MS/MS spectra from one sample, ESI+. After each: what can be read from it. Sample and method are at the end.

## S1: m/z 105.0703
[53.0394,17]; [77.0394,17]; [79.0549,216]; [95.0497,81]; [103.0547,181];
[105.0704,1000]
Composition C8H9+; not identified further. RT 0.6 min.

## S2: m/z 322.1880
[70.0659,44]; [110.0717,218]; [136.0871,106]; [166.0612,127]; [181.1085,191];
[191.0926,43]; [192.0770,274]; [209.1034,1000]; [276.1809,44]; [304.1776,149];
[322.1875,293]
Precursor loses H2O to 304.1776. Ranked ion formulas (unconfirmed): C15H24N5O3+ (80% of fragment height). Top candidate: [M+H]+ of C15H23N5O3. Under C15H24N5O3+: main product ions: 304.1776 C15H22N5O2+, 209.1034 C9H13N4O2+, 192.0770 C9H10N3O2+, 191.0926 C9H11N4O+, 181.1085 C8H13N4O+, 166.0612 C7H8N3O2+, 136.0871 C7H10N3+, 110.0717 C5H8N3+, 70.0659 C4H8N+. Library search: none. RT 0.8 min.

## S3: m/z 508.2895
[70.0658,69] (C4H8N+); [110.0716,102] (C5H8N3+); [166.0616,92] (C7H8N3O2+); [181.1090,151] (C8H13N4O+); [187.1078,106] (C8H15N2O3+);
[192.0773,228] (C9H10N3O2+); [209.1035,1000]; [300.1916,52]; [304.1784,72] (C15H22N5O2+); [322.1878,565] (C15H24N5O3+ (loss of C8H14N2O3))
C23H38N7O6+; most likely C23H37N7O6 as [M+H]+. No structure assigned. Likely class: Polypeptides. (p = 0.82). RT 0.8 min.

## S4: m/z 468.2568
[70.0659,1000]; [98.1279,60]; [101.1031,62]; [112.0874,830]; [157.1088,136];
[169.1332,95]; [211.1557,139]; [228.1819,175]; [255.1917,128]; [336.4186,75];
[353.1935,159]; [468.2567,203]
Fragments with one fitting formula: 157.1088 C6H13N4O+, 112.0874 C5H10N3+. Formula: undetermined. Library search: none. RT 0.8 min.

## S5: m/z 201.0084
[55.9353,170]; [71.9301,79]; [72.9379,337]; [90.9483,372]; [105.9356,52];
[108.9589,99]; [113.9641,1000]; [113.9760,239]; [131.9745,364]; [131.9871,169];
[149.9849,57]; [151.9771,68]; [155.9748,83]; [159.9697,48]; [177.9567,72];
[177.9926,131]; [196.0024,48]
Reads as inorganic or metal-containing ion. (p = 0.80). RT 1.0 min.

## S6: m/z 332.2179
[86.0971,1000] (C5H12N+); [199.1807,515] (C11H23N2O+ (loss of C4H7NO4)); [201.1235,49] (C9H17N2O3+ (loss of C6H13NO2)); [219.1339,50] (C9H19N2O4+ (loss of C6H11NO)); [227.1758,166] (C12H23N2O2+ (loss of C3H7NO3));
[286.1074,41]
C15H30N3O5+; most likely C15H29N3O5 as [M+H]+. No structure assigned. Likely class: Polypeptides. (p = 0.96). RT 1.1 min.
Structure candidates for C15H29N3O5 [M+H]+, most likely first: Ile-Ile-Ser, CCC(C)C(N)C(=O)NC(C(=O)NC(CO)C(=O)O)C(C)CC: 0.09 | Ile-Leu-Ser, CCC(C)C(N)C(=O)NC(CC(C)C)C(=O)NC(CO)C(=O)O: 0.08 | Leu-Ile-Ser, CCC(C)C(NC(=O)C(N)CC(C)C)C(=O)NC(CO)C(=O)O: 0.07 | Leu-Leu-Ser, CC(C)CC(N)C(=O)NC(CC(C)C)C(=O)NC(CO)C(=O)O: 0.05 | none of these: 0.71

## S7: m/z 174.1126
[86.0971,1000] (C5H12N+ (loss of C3H4O3)); [128.1072,128] (C7H14NO+ (loss of CH2O2)); [132.1025,193] (C6H14NO2+ (loss of C2H2O)); [146.0599,173]
Tentatively N-acetyl-l-leucine, CC(=O)NC(CC(C)C)C(=O)O or a related isomer (C8H15NO3, [M+H]+). Likely class: Carboxylic acids and derivatives. (p = 0.62). RT 2.3 min.
Structure candidates for C8H15NO3 [M+H]+, most likely first: N-acetyl-l-leucine, CC(=O)NC(CC(C)C)C(=O)O: 0.62 | N-Acetyl-allo-isoleucine, CCC(C)C(NC(C)=O)C(=O)O: 0.06 | N-acetyl-d-norleucine, CCCCC(NC(C)=O)C(=O)O: 0.06 | none of these: 0.26

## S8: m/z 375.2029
[70.0661,57] (C4H8N+); [86.0971,635] (C5H12N+); [113.1080,54] (C6H13N2+); [130.0653,74] (C9H8N+); [132.0812,123] (C9H10N+);
[141.1024,1000] (C7H13N2O+); [144.0812,69] (C10H10N+); [152.8832,44]; [159.0916,285] (C10H11N2+); [187.0862,247] (C11H11N2O+ (loss of C8H16N2O3));
[245.0920,489] (C13H13N2O3+ (loss of C6H14N2O)); [255.1517,58]; [262.1181,233]; [264.0178,59]; [272.1758,378] (C16H22N3O+ (loss of C3H5NO3));
[300.1714,265] (C17H22N3O2+ (loss of C2H5NO2))
Tentatively CCC(C)C(N)C(=O)NC(Cc1c[nH]c2ccccc12)C(=O)NCC(=O)O or a related isomer (C19H26N4O4, [M+H]+). Likely class: Polypeptides. (p = 0.52). RT 2.6 min.
Structure candidates for C19H26N4O4 [M+H]+, most likely first: CC(C)CC(N)C(=O)NC(Cc1c[nH]c2ccccc12)C(=O)NCC(=O)O: 0.30 | CCC(C)C(N)C(=O)NC(Cc1c[nH]c2ccccc12)C(=O)NCC(=O)O: 0.08 | none of these: 0.62

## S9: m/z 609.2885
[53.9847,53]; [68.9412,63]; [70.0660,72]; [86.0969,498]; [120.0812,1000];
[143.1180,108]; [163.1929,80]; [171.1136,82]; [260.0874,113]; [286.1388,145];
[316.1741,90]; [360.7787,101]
Fragments with one fitting formula: 171.1136 C8H15N2O2+, 143.1180 C7H15N2O+, 120.0812 C8H10N+, 86.0969 C5H12N+. Possible markers: 120.0812 (phenylalanine immonium), 86.0969 (leucine or isoleucine immonium). Formula: undetermined. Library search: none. RT 2.6 min.

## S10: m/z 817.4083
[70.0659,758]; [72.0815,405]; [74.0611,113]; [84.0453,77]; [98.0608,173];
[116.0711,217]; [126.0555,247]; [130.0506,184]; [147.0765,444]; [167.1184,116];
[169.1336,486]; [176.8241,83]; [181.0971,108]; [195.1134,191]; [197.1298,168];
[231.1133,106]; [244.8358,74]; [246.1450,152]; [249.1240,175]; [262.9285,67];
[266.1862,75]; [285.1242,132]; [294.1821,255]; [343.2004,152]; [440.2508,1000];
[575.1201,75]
Fragments with one fitting formula: 169.1336 C9H17N2O+, 167.1184 C9H15N2O+, 147.0765 C5H11N2O3+, 130.0506 C5H8NO3+, 126.0555 C6H8NO2+, 116.0711 C5H10NO2+, 98.0608 C5H8NO+. Formula: undetermined. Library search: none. RT 2.7 min.

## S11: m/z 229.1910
[56.0445,27]; [59.9102,26]; [69.0708,77] (C5H9+ (loss of C7H16N2O2)); [70.0659,307] (C4H8N+ (loss of C8H17NO2)); [71.0860,40] (C5H11+ (loss of C7H14N2O2));
[81.0705,435] (C6H9+ (loss of C6H16N2O2)); [86.0971,647] (C5H12N+ (loss of C7H13NO2)); [97.8546,32]; [99.0810,118] (C6H11O+ (loss of C6H14N2O)); [109.0652,70] (C7H9O+ (loss of C5H16N2O));
[113.0586,33]; [114.0372,33]; [114.0917,33] (C6H12NO+ (loss of C6H13NO)); [123.1176,36] (C9H15+ (loss of C3H10N2O2)); [129.8600,35];
[130.0655,46]; [131.0867,32]; [206.0112,40]; [211.1809,80] (C12H23N2O+ (loss of H2O)); [212.1645,162] (C12H22NO2+ (loss of NH3));
[229.1912,1000] (precursor)
C12H25N2O2+; most likely C12H24N2O2 as [M+H]+. No structure assigned. (p = 0.78). RT 3.1 min.
Structure candidates for C12H24N2O2 [M+H]+, most likely first: CC(=O)CCCCC(=O)NCCCCCN (in silico): 0.10 | NCCCCCNC(=O)CCCCCC=O (in silico): 0.07 | none of these: 0.83

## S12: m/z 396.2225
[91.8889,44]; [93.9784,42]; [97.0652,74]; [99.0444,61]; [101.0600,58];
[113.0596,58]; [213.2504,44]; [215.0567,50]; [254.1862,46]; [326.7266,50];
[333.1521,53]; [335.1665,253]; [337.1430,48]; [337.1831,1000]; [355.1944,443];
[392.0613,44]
Fragments with one fitting formula: 113.0596 C6H9O2+, 101.0600 C5H9O2+, 99.0444 C5H7O2+, 97.0652 C6H9O+. Formula: undetermined. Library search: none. RT 6.9 min.

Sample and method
Source: Homo sapiens
MS platform: Q Exactive
Preparation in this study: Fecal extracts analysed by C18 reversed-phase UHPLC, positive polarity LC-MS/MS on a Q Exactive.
Sample: method: C18 RP-UHPLC, positive LC-MS/MS, Q Exactive; material: feces; time: day 10
Study: SEED - Hyperbaric Follow-Up Nov 2020
